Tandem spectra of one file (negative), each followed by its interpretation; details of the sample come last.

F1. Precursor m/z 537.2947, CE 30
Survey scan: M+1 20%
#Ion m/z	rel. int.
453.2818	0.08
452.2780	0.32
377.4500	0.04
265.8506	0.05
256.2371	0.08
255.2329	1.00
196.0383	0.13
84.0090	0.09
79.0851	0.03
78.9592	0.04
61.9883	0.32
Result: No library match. Ranked ion formulas (unconfirmed): C24H46N2O9P- (79% of fragment height). Fragments with one fitting formula: 84.0090 C3H2NO2-. tR 13.3 min.

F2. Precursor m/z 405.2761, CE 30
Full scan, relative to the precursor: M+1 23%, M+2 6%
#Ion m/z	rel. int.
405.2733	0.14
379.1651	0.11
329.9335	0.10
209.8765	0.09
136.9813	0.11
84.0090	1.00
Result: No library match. Ranked ion formulas (unconfirmed): C23H37N2O4- (44% of fragment height). Fragments with one fitting formula: 84.0090 C3H2NO2-. tR 13.6 min.

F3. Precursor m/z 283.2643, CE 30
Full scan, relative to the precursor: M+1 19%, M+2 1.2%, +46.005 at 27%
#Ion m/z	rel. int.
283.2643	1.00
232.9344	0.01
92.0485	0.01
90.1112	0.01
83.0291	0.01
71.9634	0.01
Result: Ion formula probably C18H35O2-. tR 16.1 min.

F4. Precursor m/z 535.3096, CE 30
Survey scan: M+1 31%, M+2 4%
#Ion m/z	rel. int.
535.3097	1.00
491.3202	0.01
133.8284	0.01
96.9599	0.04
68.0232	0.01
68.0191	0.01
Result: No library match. Ranked ion formulas (unconfirmed): C30H47O6S- (51% of fragment height). Losses from the precursor: CO2 to 491.3202. tR 13.0 min.

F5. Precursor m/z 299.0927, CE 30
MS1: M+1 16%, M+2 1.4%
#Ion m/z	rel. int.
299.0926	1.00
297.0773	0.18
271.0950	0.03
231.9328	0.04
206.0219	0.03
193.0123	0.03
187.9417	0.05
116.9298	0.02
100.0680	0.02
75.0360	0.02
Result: Ion formula probably C17H15O5-. tR 13.4 min.

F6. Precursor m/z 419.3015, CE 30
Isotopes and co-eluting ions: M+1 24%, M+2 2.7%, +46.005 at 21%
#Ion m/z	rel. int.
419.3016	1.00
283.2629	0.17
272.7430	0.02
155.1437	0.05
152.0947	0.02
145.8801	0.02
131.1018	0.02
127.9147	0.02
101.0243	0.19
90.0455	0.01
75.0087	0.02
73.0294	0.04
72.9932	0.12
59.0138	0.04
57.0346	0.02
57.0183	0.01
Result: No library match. Formula: undetermined. Fragments with one fitting formula: 101.0243 C4H5O3-, 75.0087 C2H3O3-, 73.0294 C3H5O2-, 72.9932 C2HO3-, 59.0138 C2H3O2-, 57.0346 C3H5O-. tR 14.2 min.

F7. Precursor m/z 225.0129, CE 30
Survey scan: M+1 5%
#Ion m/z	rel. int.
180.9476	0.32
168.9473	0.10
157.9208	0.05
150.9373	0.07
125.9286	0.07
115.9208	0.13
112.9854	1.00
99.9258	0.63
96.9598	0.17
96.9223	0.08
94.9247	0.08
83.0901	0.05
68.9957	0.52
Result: Likely inorganic or metal-containing ion. (p = 0.65). tR 18.0 min.

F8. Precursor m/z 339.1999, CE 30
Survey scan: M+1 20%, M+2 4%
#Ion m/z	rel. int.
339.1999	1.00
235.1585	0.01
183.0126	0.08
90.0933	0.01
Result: Ion formula probably C19H31O3S-. (p = 0.53). tR 16.1 min.
Assigned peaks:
  339.1999 C19H31O3S- precursor
  183.0126 C8H7O3S-
Chance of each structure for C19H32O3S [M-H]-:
  0.12 4-tridecan-3-ylbenzenesulfonic acid, CCCCCCCCCCC(CC)c1ccc(S(=O)(=O)O)cc1
  0.88 not listed

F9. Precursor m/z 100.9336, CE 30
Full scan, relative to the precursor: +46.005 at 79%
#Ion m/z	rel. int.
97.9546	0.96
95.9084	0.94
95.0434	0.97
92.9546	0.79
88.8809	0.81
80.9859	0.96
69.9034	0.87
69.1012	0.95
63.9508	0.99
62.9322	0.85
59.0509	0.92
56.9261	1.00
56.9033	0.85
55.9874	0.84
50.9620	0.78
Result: Likely inorganic or metal-containing ion. (p = 0.65). tR 13.3 min.

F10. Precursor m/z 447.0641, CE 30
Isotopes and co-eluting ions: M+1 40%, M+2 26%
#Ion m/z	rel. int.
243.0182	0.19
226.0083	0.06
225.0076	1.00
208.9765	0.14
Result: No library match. Ranked ion formulas (unconfirmed): C21H14F3N2O4S- (88% of fragment height). tR 14.2 min.

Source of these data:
Instrument: Thermo Scientific Q Exactive Plus
